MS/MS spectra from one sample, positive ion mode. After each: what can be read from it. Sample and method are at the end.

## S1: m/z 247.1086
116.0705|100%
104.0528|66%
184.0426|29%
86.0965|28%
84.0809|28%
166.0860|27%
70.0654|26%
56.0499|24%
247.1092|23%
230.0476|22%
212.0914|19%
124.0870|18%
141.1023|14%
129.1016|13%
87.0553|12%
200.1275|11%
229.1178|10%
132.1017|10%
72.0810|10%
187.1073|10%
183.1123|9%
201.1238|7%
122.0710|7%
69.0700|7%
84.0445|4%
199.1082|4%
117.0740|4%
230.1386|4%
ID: Low-mass fragments fit 122.0710 C6H8N3+, 87.0553 C3H7N2O+, 84.0809 C5H10N+, 72.0810 C4H10N+, 70.0654 C4H8N+, 69.0700 C5H9+, 56.0499 C3H6N+. Often a marker: 84.0809 (lysine or pipecolate immonium), 70.0654 (proline immonium); isomers are possible. Eluted at 37 s.

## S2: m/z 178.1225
178.1225|100% precursor
119.0491|47% C8H7O+ (piece *CC(=O)c1ccccc1)
58.0656|18% C3H8N+ dimethyliminium
91.0542|10% C7H7+ loss of C4H9NO
128.9506|7%
160.0757|5%
146.9612|4%
120.0523|4%
135.9451|3%
155.9745|2%
55.9349|2%
59.0733|2%
153.9558|2%
84.0809|1%
88.9682|1%
ID: [M]+ of C11H16NO, probably trimethyl(phenacyl)azanium, C[N+](C)(C)CC(=O)c1ccccc1. Estimated probability 0.75. Eluted at 38 s.
Ranked candidates for C11H16NO [M]+: trimethyl(phenacyl)azanium, C[N+](C)(C)CC(=O)c1ccccc1: 0.75; none of these: 0.25

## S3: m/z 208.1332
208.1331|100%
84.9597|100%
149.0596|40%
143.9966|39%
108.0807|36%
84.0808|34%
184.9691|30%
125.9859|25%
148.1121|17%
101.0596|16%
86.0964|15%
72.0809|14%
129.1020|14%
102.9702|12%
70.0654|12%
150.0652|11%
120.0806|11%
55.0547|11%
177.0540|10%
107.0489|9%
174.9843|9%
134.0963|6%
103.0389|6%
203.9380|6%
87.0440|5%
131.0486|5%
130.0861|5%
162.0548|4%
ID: Ion formula probably C12H18NO2+. Eluted at 38 s.

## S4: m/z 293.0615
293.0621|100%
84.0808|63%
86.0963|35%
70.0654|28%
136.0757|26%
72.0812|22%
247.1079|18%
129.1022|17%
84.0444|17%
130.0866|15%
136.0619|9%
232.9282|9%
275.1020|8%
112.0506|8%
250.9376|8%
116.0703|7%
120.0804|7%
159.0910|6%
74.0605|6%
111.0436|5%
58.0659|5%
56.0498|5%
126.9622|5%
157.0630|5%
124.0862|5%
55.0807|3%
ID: Ranked ion formulas (unconfirmed): C9H13N2O9+ (72% of fragment height). Low-mass fragments fit 86.0963 C5H12N+, 84.0808 C5H10N+, 84.0444 C4H6NO+, 74.0605 C3H8NO+, 72.0812 C4H10N+, 70.0654 C4H8N+, 58.0659 C3H8N+, 56.0498 C3H6N+. Often a marker: 86.0963 (leucine or isoleucine immonium), 84.0808 (lysine or pipecolate immonium), 84.0444 (glutamate or glutamine fragment); isomers are possible. Eluted at 38 s.

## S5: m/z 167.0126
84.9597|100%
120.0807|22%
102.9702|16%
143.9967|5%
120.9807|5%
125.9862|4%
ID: Likely calcium adduct ion: CaC5H7N2O2+. Estimated probability 0.86. Eluted at 39 s.

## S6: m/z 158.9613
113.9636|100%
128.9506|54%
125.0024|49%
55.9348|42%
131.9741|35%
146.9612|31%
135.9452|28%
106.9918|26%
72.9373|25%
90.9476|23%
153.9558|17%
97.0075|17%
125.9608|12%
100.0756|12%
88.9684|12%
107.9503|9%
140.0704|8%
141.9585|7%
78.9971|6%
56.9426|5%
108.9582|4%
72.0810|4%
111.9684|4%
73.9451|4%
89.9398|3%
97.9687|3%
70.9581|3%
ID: Reads as inorganic or metal-containing ion. Estimated probability 0.80. Eluted at 39 s.

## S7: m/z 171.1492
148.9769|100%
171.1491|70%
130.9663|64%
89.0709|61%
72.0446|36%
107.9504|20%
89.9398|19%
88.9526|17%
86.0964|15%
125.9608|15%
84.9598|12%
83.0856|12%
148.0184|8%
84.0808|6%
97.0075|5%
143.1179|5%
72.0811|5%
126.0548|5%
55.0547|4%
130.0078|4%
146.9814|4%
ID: Ion formula probably C9H19N2O+. Some main peaks are unassigned, so the spectrum may be mixed. Eluted at 40 s.

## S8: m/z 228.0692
133.0316|100% C5H9O2S+ loss of C5H5NO
70.0654|43% C4H8N+ loss of C6H6O3S
139.0388|24% C7H7O3+ loss of C3H7NS
87.0263|14% C4H7S+ loss of C6H7NO3
228.0694|11% precursor
154.0496|10% C7H8NO3+ loss of C3H6S
182.0447|9%
61.0110|8% C2H5S+ loss of C8H9NO3
84.0444|7% C4H6NO+ loss of C6H8O2S
138.0549|7% C7H8NO2+ loss of C3H6OS
134.0351|5%
200.0553|5%
84.0809|5% C5H10N+ loss of C5H4O3S
163.9402|4%
86.0964|3%
168.0293|3%
ID: Ion formula probably C10H14NO3S+. Estimated probability 0.70. Eluted at 40 s.
Ranked candidates for C10H14NO3S [M]+: CSCCC(C(=O)O)[n+]1cccc(O)c1 (in silico): 0.17; none of these: 0.83

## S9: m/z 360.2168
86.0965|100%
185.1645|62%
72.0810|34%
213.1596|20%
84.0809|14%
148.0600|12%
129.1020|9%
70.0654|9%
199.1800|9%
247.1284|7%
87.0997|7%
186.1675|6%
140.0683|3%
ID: Low-mass fragments fit 86.0965 C5H12N+, 84.0809 C5H10N+, 72.0810 C4H10N+, 70.0654 C4H8N+. Often a marker: 86.0965 (leucine or isoleucine immonium); isomers are possible. Eluted at 40 s.

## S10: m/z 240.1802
84.0808|100%
195.1224|82% C8H19O5+ loss of C2H7N
89.0597|71% C4H9O2+ loss of C6H17NO3
95.0492|61% C6H7O+ loss of C4H19NO4
133.0856|39%
70.0653|38%
222.1125|36%
140.0340|36%
195.0649|35%
154.0499|31%
134.0963|24%
223.0599|24%
194.9431|13%
86.0963|12%
217.9590|12%
196.1252|11%
167.0345|10%
120.0805|9%
130.0865|9%
87.0440|9% C4H7O2+ loss of C6H19NO3
101.0232|8% C4H5O3+ loss of C6H21NO2
152.0700|8%
72.0811|8%
129.1018|8%
194.0667|7%
83.0857|7% C6H11+ loss of C4H15NO5
82.0652|7%
176.1069|7%
ID: The ion is C10H26NO5+. Likely class: Organooxygen compounds. A better scan would help confirm this. Estimated probability 0.94. Eluted at 41 s.

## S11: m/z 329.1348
84.0809|100% C5H10N+
70.0654|48% C4H8N+
72.0810|34% C4H10N+
185.0927|22% C8H13N2O3+ loss of C6H8O4
86.0963|22% C5H12N+
239.1390|21% C12H19N2O3+ loss of C2H2O4
329.1386|17%
221.1284|16% C12H17N2O2+ loss of C2H4O5
283.1278|12% C13H19N2O5+ loss of CH2O2
213.0505|11% C8H9N2O5+ loss of C6H12O2
116.0702|7% C5H10NO2+
195.0765|6% C9H11N2O3+ loss of C5H10O4
100.0755|6% C5H10NO+
130.0864|6% C6H12NO2+ loss of C8H9NO5
310.1284|5%
134.0960|5% C9H12N+ loss of C5H9NO7
213.0870|5% C9H13N2O4+ loss of C5H8O3
186.1236|5%
239.1022|4% C11H15N2O4+ loss of C3H6O3
104.1067|4% C5H14NO+
285.1409|4%
167.0809|4%
265.1187|4%
168.0643|3%
110.0710|3%
120.0802|3%
55.0545|3%
56.0502|3%
ID: Ion formula probably C14H21N2O7+. This ion alone may not settle the call. Estimated probability 0.70. Eluted at 42 s.

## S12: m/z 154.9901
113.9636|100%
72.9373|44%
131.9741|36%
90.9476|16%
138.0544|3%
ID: Reads as inorganic or metal-containing ion. Estimated probability 0.80. Eluted at 42 s.

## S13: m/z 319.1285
301.1179|100% C16H17N2O4+ loss of H2O
211.0861|81% C13H11N2O+ loss of C3H8O4
319.1284|74% precursor
86.0963|29% C5H12N+
84.0810|26% C5H10N+
302.1209|17%
70.0653|16% C4H8N+
116.0706|16% C5H10NO2+
72.0810|16% C4H10N+
212.0900|9%
201.1231|9%
223.0864|8% C14H11N2O+ loss of C2H8O4
283.1056|6%
241.0956|5% C14H13N2O2+ loss of C2H6O3
81.0338|5% C5H5O+
55.0546|5% C4H7+
129.1021|5% C6H13N2O+ loss of C10H6O4
130.0861|5% C6H12NO2+ loss of C10H7NO3
218.0804|4% C12H12NO3+ loss of C4H7NO2
104.0529|4%
63.0213|4%
61.0289|3%
63.8882|3%
ID: C16H19N2O5+; most likely C16H18N2O5 as [M+H]+. No structure assigned. Estimated probability 0.80. Eluted at 44 s.
Ranked candidates for C16H18N2O5 [M+H]+: 1-(9H-pyrido[3,4-b]indol-1-yl)pentane-1,2,3,4,5-pentol, OCC(O)C(O)C(O)C(O)c1nccc2c1[nH]c1ccccc12 (in silico): 0.11; OCc1cc2c([nH]c3ccccc32)c(C(O)C(O)C(O)CO)n1: 0.06; 1-(1H-perimidin-2-yl)pentane-1,2,3,4,5-pentol, OCC(O)C(O)C(O)C(O)C1=Nc2cccc3cccc(c23)N1: 0.04; none of these: 0.79

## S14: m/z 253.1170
148.1120|100% C10H14N+ loss of C2H3NO4
84.0809|31% C5H10N+ loss of C7H7NO4
140.0341|27% C6H6NO3+ loss of C6H11NO
104.1071|12%
149.1158|12%
192.1013|7% C11H14NO2+ loss of CH3NO2
82.0651|6% C5H8N+ loss of C7H9NO4
70.0655|6% C4H8N+ loss of C8H9NO4
132.1015|5% C6H14NO2+ loss of C6H3NO2
120.0809|5% C8H10N+ loss of C4H7NO4
ID: C12H17N2O4+; most likely C12H16N2O4 as [M+H]+. No structure assigned. A better scan would help confirm this. Estimated probability 0.76. Eluted at 45 s.

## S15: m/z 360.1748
86.0964|100% C5H12N+
185.1646|76% C10H21N2O+ loss of C5H5NO6
72.0810|45% C4H10N+
213.1600|27% C11H21N2O2+ loss of C4H5NO5
84.0808|18% C5H10N+
148.0602|16% C5H10NO4+
129.1019|16% C6H13N2O+
70.0655|15% C4H8N+
116.0705|6% C5H10NO2+
105.0335|6% C7H5O+
163.0756|6% C10H11O2+ loss of C5H15N3O5
130.0859|5% C6H12NO2+
266.0494|4%
140.0682|4%
164.0788|4%
87.0992|3%
70.0297|3%
186.1677|3%
ID: Ion formula probably C15H26N3O7+. Estimated probability 0.50. Eluted at 46 s.

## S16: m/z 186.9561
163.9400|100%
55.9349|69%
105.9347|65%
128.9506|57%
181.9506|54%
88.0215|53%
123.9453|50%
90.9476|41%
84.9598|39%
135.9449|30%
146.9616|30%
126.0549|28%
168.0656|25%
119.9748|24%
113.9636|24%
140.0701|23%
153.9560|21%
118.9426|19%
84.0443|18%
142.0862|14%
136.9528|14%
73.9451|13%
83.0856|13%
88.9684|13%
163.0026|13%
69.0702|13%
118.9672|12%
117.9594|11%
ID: Reads as inorganic or metal-containing ion. Estimated probability 0.80. Eluted at 46 s.

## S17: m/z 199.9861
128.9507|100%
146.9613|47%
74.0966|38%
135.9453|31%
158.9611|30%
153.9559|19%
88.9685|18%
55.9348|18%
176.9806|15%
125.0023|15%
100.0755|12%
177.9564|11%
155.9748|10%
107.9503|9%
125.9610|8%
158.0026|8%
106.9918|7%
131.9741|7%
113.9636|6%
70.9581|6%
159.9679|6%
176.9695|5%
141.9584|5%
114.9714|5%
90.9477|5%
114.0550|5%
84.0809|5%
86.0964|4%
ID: Likely iron adduct ion: FeC5H8N2O3+. A better scan would help confirm this. Estimated probability 0.80. Eluted at 49 s.

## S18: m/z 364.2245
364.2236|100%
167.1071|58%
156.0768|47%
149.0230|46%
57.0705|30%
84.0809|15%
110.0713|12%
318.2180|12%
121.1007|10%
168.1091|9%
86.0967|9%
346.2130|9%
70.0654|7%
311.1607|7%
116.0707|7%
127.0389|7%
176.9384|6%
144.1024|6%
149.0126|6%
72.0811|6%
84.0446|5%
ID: Ranked ion formulas (unconfirmed): C19H30N3O4+ (85% of fragment height). Top candidate: [M+H]+ of C19H29N3O4. Under C19H30N3O4+: main product ions: 346.2130 C19H28N3O3+, 318.2180 C18H28N3O2+, 167.1071 C10H15O2+, 156.0768 C6H10N3O2+, 149.0230 C8H5O3+, 144.1024 C7H14NO2+, 127.0389 C6H7O3+, 121.1007 C9H13+, 116.0707 C5H10NO2+, 110.0713 C5H8N3+, 86.0967 C5H12N+, 84.0809 C5H10N+, 84.0446 C4H6NO+, 72.0811 C4H10N+, 70.0654 C4H8N+, 57.0705 C4H9+. Losses from the precursor: H2O to 346.2130, CH2O2 to 318.2180. Eluted at 50 s.

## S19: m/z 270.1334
270.1323|100% precursor
211.1443|72%
224.1276|32% C12H18NO3+ loss of CH2O2
140.0703|29% C7H10NO2+ loss of C6H10O3
84.0807|24% C5H10N+ loss of C8H10O5
85.0647|15% C5H9O+ loss of C8H11NO4
183.1493|15%
169.0969|14%
86.0966|13% C5H12N+ loss of C8H8O5
72.0810|7% C4H10N+ loss of C9H10O5
148.1116|7% C10H14N+ loss of C3H6O5
253.1653|7%
70.0655|6% C4H8N+
57.0704|6% C4H9+
183.0643|5% C9H11O4+ loss of C4H9NO
225.1305|5%
212.1470|5%
165.0531|5%
122.0969|5% C8H12N+ loss of C5H8O5
251.1377|5%
55.0547|5% C4H7+
130.0858|4% C6H12NO2+ loss of C7H8O3
98.0602|4% C5H8NO+ loss of C8H12O4
109.1012|3% C8H13+ loss of C5H7NO5
215.0809|3%
151.8797|3%
120.0805|3% C8H10N+ loss of C5H10O5
110.0594|3% C6H8NO+ loss of C7H12O4
ID: C13H20NO5+; most likely C13H19NO5 as [M+H]+. No structure assigned. A better scan would help confirm this. Estimated probability 0.73. Eluted at 53 s.

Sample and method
Sample origin: Mus musculus
Instrument: Q Exactive
Method: C18 UHPLC, Q Exactive, positive mode
Strain: C57BL/6N
Material: feces
Project: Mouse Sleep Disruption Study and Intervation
Keywords: Sleep Disruption
Accession: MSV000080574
